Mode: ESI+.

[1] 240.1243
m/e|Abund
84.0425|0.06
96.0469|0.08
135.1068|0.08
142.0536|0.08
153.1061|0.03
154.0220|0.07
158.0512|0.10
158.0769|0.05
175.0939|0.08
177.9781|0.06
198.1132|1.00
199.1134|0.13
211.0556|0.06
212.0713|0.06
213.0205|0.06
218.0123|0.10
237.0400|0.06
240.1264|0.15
Likely formula C12H17NO4 ([M+H]+, ion C12H18NO4+). Likely class: Carboxylic acids and derivatives. This scan alone may not settle the call. Confidence 0.90. Retention time: 201 s.
Peak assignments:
  198.1132 C10H16NO3+ (C2H2O lost)

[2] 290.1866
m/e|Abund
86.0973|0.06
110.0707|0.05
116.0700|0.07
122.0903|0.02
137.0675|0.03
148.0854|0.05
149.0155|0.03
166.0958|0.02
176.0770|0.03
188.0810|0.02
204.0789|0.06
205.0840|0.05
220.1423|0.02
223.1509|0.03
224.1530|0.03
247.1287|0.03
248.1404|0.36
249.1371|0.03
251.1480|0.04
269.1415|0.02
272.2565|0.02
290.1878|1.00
Best ion formula, uncertain: C16H24N3O2+. Confidence 0.63. Retention time: 197 s.
Peak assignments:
  290.1878 C16H24N3O2+ (precursor)
  248.1404 C13H18N3O2+ (C3H6 lost)
  205.0840 C10H11N3O2+•
  188.0810 C10H10N3O+
  116.0700 C5H10NO2+
  110.0707 C5H8N3+
  86.0973 C5H12N+

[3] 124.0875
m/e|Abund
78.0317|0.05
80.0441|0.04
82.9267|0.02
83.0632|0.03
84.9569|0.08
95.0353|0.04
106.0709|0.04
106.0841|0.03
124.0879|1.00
Best ion formula, uncertain: C6H10N3+. This scan alone may not settle the call. Retention time: 200 s.

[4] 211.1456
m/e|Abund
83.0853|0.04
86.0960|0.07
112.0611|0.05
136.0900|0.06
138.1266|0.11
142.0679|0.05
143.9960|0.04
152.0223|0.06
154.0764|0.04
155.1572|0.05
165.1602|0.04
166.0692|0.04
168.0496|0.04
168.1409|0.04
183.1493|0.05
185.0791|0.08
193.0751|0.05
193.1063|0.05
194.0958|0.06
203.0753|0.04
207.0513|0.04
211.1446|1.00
Best ion formula, uncertain: C11H19N2O2+. Retention time: 201 s.

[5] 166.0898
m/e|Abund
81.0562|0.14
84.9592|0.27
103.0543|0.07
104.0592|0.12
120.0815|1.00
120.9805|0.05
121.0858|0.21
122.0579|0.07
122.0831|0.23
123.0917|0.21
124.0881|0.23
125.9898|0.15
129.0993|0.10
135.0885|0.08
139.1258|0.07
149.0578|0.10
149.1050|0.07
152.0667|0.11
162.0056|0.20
No formula scored well. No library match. Retention time: 199 s.

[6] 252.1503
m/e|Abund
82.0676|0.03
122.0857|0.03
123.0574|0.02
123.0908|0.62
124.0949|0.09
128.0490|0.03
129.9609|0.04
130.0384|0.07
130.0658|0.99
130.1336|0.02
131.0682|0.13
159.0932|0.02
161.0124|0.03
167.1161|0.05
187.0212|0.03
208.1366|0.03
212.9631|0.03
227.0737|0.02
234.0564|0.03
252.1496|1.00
Likely formula C16H17N3 ([M+H]+, ion C16H18N3+). This scan alone may not settle the call. Confidence 0.82. Retention time: 204 s.
Peak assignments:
  252.1496 C16H18N3+ (precursor)
  130.0658 C9H8N+
  123.0908 C7H11N2+

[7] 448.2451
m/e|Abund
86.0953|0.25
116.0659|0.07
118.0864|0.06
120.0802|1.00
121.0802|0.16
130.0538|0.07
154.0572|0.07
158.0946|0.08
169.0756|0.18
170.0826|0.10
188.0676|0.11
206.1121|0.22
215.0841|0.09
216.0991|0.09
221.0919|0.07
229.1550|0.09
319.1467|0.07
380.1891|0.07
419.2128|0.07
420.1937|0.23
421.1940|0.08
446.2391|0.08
Fragments with one fitting formula: 120.0802 C8H10N+, 118.0864 C5H12NO2+. No formula scored well. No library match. Retention time: 200 s.

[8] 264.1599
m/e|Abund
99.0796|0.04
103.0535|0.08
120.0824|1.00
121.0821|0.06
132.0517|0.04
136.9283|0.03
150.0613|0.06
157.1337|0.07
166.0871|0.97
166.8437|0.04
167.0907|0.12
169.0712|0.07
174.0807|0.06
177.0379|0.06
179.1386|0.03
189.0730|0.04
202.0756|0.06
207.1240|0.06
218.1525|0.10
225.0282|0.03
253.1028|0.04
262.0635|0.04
The ion is C15H22NO3+. This scan alone may not settle the call. Some main peaks are unassigned, so the spectrum may be mixed. Retention time: 198 s.

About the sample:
Source: Escherichia coli
Mass spectrometer: maXis 4G
Preparation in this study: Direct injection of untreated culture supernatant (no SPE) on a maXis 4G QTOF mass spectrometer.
Material: culture supernatant
Setting: American Gut bloom isolates
Method: direct injection, maXis 4G
Extract: untreated, no SPE
Study: AMG Bloom Attack untreated supernatant
Keywords: bloom, bacteria, cultures
MassIVE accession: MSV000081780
